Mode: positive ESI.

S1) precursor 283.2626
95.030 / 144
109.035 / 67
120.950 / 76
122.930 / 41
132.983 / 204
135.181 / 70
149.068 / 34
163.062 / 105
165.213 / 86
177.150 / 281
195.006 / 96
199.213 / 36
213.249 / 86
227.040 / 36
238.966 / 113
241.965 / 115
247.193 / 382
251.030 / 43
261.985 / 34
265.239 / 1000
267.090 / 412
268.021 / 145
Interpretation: Tentative composition C18H35O2+. This scan alone may not settle the call. Some main peaks are unassigned, so the spectrum may be mixed. Retention 505 s. Collision energy 35.

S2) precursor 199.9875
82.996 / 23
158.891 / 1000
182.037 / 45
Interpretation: Reads as inorganic or metal-containing ion. This scan alone may not settle the call. The spectrum may be mixed. Retention 511 s. Collision energy 35.

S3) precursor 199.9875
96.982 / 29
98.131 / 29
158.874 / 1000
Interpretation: Reads as inorganic or metal-containing ion. The spectrum may be mixed. Retention 515 s. Collision energy 35.

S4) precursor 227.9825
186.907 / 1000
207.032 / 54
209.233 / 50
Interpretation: Reads as inorganic or metal-containing ion. This scan alone may not settle the call. Retention 515 s. Collision energy 35.

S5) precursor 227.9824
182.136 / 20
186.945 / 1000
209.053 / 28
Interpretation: Reads as inorganic or metal-containing ion. This scan alone may not settle the call. Retention 518 s. Collision energy 35.

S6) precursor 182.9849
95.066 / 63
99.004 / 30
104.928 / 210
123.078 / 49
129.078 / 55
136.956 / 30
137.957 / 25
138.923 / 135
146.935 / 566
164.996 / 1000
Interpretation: Reads as inorganic or metal-containing ion. This scan alone may not settle the call. The spectrum may be mixed. Retention 518 s. Collision energy 35.

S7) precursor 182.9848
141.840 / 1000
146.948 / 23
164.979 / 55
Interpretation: Reads as inorganic or metal-containing ion. The spectrum may be mixed. Retention 521 s. Collision energy 35.

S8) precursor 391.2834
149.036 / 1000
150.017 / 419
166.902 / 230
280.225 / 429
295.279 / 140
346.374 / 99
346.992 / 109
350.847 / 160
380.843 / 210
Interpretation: Formula candidates: C19H40ClN4O2+ (35% of fragment height). Top candidate: [M+H]+ of C19H39ClN4O2. Retention 521 s. Collision energy 35.

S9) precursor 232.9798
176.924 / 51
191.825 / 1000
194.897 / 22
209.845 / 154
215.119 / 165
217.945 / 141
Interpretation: Reads as inorganic or metal-containing ion. This scan alone may not settle the call. Retention 534 s. Collision energy 35.

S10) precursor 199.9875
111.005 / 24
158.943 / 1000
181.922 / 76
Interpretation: Reads as inorganic or metal-containing ion. This scan alone may not settle the call. The spectrum may be mixed. Retention 538 s. Collision energy 35.

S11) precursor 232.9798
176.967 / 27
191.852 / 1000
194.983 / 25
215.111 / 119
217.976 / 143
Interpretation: Reads as inorganic or metal-containing ion. This scan alone may not settle the call. Retention 538 s. Collision energy 35.

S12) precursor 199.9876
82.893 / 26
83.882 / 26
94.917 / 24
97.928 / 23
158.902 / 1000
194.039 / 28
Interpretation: Reads as inorganic or metal-containing ion. Retention 541 s. Collision energy 35.

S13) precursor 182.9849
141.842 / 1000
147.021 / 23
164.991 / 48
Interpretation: Reads as inorganic or metal-containing ion. The spectrum may be mixed. Retention 548 s. Collision energy 35.

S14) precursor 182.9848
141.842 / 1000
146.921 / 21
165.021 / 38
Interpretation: Reads as inorganic or metal-containing ion. The spectrum may be mixed. Retention 550 s. Collision energy 35.

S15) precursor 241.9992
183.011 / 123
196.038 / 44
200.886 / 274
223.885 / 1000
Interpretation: Reads as inorganic or metal-containing ion. Retention 557 s. Collision energy 35.

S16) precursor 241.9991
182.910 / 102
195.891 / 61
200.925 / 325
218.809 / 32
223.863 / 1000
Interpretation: Reads as inorganic or metal-containing ion. Retention 559 s. Collision energy 35.

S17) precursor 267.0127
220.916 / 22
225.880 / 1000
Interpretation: Reads as inorganic or metal-containing ion. This scan alone may not settle the call. Retention 561 s. Collision energy 35.

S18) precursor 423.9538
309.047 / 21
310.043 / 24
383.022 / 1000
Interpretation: Reads as inorganic or metal-containing ion. This scan alone may not settle the call. Retention 563 s. Collision energy 35.

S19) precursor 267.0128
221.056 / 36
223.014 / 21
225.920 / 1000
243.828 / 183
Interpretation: Reads as inorganic or metal-containing ion. Retention 563 s. Collision energy 35.

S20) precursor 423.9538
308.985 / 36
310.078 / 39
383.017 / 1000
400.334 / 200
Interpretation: Reads as inorganic or metal-containing ion. This scan alone may not settle the call. Retention 565 s. Collision energy 35.

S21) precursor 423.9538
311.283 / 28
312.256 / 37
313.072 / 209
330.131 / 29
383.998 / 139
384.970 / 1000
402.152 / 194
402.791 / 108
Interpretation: Reads as inorganic or metal-containing ion. This scan alone may not settle the call. Retention 566 s. Collision energy 35.

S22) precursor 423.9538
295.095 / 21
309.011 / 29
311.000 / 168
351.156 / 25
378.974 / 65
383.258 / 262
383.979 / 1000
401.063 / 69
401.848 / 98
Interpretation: Reads as inorganic or metal-containing ion. This scan alone may not settle the call. Retention 566 s. Collision energy 35.

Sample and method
Listed for the study as a whole: Petroselinum crispum, blank sample
Acquired on: LTQ-FT (Thermo Fisher Scientific)
Run details: tissue: shoot; organism: Petroselinum crispum; cultivar: Paramount; treatment: cultivation shelf grown, 15N labeled
Project: LC-MS analysis of parsley
